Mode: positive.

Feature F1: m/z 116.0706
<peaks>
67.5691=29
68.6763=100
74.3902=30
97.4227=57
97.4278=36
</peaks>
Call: Best ion formula, uncertain: C5H10NO2+. A better scan would help confirm this. Some main peaks are unassigned, so the spectrum may be mixed. Retention 436 s. Energy setting: 30.

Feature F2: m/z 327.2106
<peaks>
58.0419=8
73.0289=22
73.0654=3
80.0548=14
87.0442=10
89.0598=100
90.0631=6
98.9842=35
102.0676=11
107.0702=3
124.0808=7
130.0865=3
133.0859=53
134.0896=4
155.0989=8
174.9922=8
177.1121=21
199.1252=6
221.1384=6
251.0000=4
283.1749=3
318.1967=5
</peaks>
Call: Fragments with one fitting formula: 89.0598 C4H9O2+, 87.0442 C4H7O2+, 73.0289 C3H5O2+. The spectrum may be mixed. Retention 441 s. Energy setting: 30.

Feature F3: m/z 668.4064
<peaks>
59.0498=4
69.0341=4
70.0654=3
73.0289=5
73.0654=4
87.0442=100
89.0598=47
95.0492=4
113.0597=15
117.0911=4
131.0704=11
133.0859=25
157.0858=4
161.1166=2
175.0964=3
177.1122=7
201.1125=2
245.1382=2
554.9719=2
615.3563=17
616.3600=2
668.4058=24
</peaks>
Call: Fragments with one fitting formula: 131.0704 C6H11O3+, 113.0597 C6H9O2+, 89.0598 C4H9O2+, 87.0442 C4H7O2+, 73.0289 C3H5O2+. Retention 427 s. Energy setting: 30.

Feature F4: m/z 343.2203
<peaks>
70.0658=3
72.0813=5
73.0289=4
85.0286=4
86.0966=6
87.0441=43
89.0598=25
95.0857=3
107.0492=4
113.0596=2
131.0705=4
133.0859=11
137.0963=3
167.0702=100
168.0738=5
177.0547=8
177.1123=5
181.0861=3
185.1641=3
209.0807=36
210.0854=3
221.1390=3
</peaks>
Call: Fragments with one fitting formula: 89.0598 C4H9O2+, 87.0441 C4H7O2+, 86.0966 C5H12N+. The spectrum may be mixed. Retention 428 s. Energy setting: 30.

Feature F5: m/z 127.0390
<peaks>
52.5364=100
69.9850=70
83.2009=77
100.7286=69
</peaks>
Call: Best ion formula, uncertain: C6H7O3+. A better scan would help confirm this. Some main peaks are unassigned, so the spectrum may be mixed. Retention 437 s. Energy setting: 30.

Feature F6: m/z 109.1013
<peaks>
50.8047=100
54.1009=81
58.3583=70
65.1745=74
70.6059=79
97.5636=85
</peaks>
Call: Best ion formula, uncertain: C8H13+. Possibly formed in the source. Some main peaks are unassigned, so the spectrum may be mixed. The spectrum may be mixed. Retention 428 s. Energy setting: 30.

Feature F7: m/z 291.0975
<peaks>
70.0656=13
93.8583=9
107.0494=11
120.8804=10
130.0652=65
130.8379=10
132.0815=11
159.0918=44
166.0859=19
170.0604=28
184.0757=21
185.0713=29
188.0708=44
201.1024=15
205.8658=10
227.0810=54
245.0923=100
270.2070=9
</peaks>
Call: Tentatively Malonyltryptophan, O=C(O)CC(=O)NC(Cc1c[nH]c2ccccc12)C(=O)O (C14H14N2O5, [M+H]+). Class: Carboxylic acids and derivatives. Confidence 0.65. Retention 440 s. Energy setting: 30.
Chance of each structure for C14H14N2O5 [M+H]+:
  65% Malonyltryptophan, O=C(O)CC(=O)NC(Cc1c[nH]c2ccccc12)C(=O)O
  35% something else
Peak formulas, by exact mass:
  70.0656 C4H8N+
  107.0494 C7H7O+
  130.0652 C9H8N+
  132.0815 C9H10N+
  159.0918 C10H11N2+
  166.0859 C9H12NO2+
  170.0604 C11H8NO+
  184.0757 C12H10NO+
  185.0713 C11H9N2O+
  188.0708 C11H10NO2+
  201.1024 C12H13N2O+ (loss of C2H2O4)
  227.0810 C13H11N2O2+ (loss of CH2O2 + H2O)
  245.0923 C13H13N2O3+ (loss of CH2O2)

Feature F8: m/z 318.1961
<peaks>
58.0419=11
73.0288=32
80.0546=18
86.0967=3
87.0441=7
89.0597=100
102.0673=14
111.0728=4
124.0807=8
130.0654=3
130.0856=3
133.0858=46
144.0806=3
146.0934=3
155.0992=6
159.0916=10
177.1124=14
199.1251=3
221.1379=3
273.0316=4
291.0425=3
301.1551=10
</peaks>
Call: Reads as multiply charged ion. Another ion of the same compound would help confirm this. Confidence 0.90. Retention 440 s. Energy setting: 30.

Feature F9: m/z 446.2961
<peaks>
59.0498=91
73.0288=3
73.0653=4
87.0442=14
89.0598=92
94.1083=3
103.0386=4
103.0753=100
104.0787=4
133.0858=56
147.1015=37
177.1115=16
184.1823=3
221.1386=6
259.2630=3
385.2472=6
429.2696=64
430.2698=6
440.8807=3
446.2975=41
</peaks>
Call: Likely nonaethylene glycol monomethyl ether, COCCOCCOCCOCCOCCOCCOCCOCCOCCO (C19H40O10, [M+NH4]+). Class: Organooxygen compounds. Confidence 0.74. Retention 427 s. Energy setting: 30.
Chance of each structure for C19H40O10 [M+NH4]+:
  74% nonaethylene glycol monomethyl ether, COCCOCCOCCOCCOCCOCCOCCOCCOCCO
  26% something else
Peak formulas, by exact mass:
  59.0498 C3H7O+
  73.0653 C4H9O+
  87.0442 C4H7O2+
  89.0598 C4H9O2+
  103.0753 C5H11O2+ (piece *CCOCCOC)
  147.1015 C7H15O3+ (piece *CCOCCOCCOC)
  177.1115 C8H17O4+
  221.1386 C10H21O5+
  429.2696 C19H41O10+ (loss of NH3)
  446.2975 C19H44NO10+ (precursor)

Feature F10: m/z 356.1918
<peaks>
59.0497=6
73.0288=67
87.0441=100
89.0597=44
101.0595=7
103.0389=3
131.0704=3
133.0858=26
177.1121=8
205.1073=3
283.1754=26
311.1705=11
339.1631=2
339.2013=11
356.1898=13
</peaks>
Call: C14H30NO9+; most likely C14H26O9 as [M+NH4]+. No structure assigned. A better scan would help confirm this. Confidence 0.78. Retention 438 s. Energy setting: 30.
Peak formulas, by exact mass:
  59.0497 C3H7O+
  73.0288 C3H5O2+
  87.0441 C4H7O2+
  89.0597 C4H9O2+
  101.0595 C5H9O2+
  177.1121 C8H17O4+
  283.1754 C12H27O7+ (loss of C2H3NO2)
  311.1705 C13H27O8+ (loss of CH3NO)
  356.1898 C14H30NO9+ (precursor)

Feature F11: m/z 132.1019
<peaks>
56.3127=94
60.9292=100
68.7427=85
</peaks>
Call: Composition C6H14NO2+; not identified further. A better scan would help confirm this. Some main peaks are unassigned, so the spectrum may be mixed. Retention 443 s. Energy setting: 30.

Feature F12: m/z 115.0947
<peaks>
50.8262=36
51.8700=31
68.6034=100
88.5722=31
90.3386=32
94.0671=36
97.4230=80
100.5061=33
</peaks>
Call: Best ion formula, uncertain: C6H12NO+. What was isolated is the M+1 isotope of that ion. Retention 439 s. Energy setting: 30.

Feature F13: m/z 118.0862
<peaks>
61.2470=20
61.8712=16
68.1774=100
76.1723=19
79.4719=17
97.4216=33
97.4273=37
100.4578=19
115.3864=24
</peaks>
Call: Best ion formula, uncertain: C5H12NO2+. A better scan would help confirm this. Some main peaks are unassigned, so the spectrum may be mixed. Retention 437 s. Energy setting: 30.

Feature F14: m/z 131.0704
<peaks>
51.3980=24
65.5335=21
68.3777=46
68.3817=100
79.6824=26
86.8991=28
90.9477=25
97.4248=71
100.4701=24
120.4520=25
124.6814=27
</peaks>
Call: Best ion formula, uncertain: C6H11O3+. A better scan would help confirm this. Some main peaks are unassigned, so the spectrum may be mixed. Retention 432 s. Energy setting: 30.

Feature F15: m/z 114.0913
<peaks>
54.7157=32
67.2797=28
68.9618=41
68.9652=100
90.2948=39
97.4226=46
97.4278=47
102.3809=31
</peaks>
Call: Best ion formula, uncertain: C6H12NO+. Some main peaks are unassigned, so the spectrum may be mixed. Retention 437 s. Energy setting: 30.

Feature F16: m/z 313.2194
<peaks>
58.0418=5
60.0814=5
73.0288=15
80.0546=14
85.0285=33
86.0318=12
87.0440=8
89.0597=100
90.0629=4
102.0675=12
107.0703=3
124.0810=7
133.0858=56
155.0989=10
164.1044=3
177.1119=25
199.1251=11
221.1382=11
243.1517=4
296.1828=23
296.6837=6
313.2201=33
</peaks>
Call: Fragments with one fitting formula: 89.0597 C4H9O2+, 87.0440 C4H7O2+, 85.0285 C4H5O2+, 73.0288 C3H5O2+, 60.0814 C3H10N+. The spectrum may be mixed. Retention 434 s. Energy setting: 30.

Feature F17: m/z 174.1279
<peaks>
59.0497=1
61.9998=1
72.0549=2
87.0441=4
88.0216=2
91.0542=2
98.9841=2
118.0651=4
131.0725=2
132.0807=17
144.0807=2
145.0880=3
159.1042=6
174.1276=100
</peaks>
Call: Tentatively 2,2,4-Trimethyl-1,2-dihydroquinoline, CC1=CC(C)(C)Nc2ccccc21 (C12H15N, [M+H]+). Class: Quinolines and derivatives. Confidence 0.64. Retention 439 s. Energy setting: 30.
Chance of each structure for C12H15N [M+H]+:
  64% 2,2,4-Trimethyl-1,2-dihydroquinoline, CC1=CC(C)(C)Nc2ccccc21
  36% something else
Peak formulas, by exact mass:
  91.0542 C7H7+ (loss of C5H9N)
  118.0651 C8H8N+ (loss of C4H8)
  132.0807 C9H10N+ (loss of C3H6)
  144.0807 C10H10N+ (loss of C2H6)
  145.0880 C10H11N+•
  159.1042 C11H13N+•
  174.1276 C12H16N+ (precursor)

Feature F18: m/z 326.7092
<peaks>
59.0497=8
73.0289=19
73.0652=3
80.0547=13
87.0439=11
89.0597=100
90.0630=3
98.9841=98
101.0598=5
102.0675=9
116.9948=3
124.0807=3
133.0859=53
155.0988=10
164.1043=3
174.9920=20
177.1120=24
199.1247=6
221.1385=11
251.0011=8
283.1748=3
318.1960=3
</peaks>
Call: Fragments with one fitting formula: 89.0597 C4H9O2+, 87.0439 C4H7O2+, 73.0289 C3H5O2+, 59.0497 C3H7O+. The spectrum may be mixed. Retention 439 s. Energy setting: 30.

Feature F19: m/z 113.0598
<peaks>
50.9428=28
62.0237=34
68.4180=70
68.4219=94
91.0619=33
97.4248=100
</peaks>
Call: Best ion formula, uncertain: C6H9O2+. Some main peaks are unassigned, so the spectrum may be mixed. The spectrum may be mixed. Retention 441 s. Energy setting: 30.

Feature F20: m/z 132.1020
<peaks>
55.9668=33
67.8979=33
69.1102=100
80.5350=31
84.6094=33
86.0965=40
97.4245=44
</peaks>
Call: C6H14NO2+; most likely C6H13NO2 as [M+H]+. No structure assigned. Some main peaks are unassigned, so the spectrum may be mixed. Retention 427 s. Energy setting: 30.

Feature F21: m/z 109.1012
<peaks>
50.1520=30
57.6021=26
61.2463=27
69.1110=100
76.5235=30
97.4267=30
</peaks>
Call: Best ion formula, uncertain: C8H13+. Possibly formed in the source. Some main peaks are unassigned, so the spectrum may be mixed. Retention 443 s. Energy setting: 30.

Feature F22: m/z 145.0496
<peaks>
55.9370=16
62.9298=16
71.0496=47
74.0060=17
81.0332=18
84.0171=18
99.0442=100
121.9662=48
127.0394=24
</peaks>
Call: Composition C6H9O4+; not identified further. A better scan would help confirm this. Confidence 0.98. Retention 427 s. Energy setting: 30.
Peak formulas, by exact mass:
  71.0496 C4H7O+ (loss of C2H2O3)
  81.0332 C5H5O+ (loss of CH2O2 + H2O)
  99.0442 C5H7O2+ (loss of CH2O2)
  127.0394 C6H7O3+ (loss of H2O)

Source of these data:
Mass spectrometer: Thermo Scientific Q Exactive Plus
Repository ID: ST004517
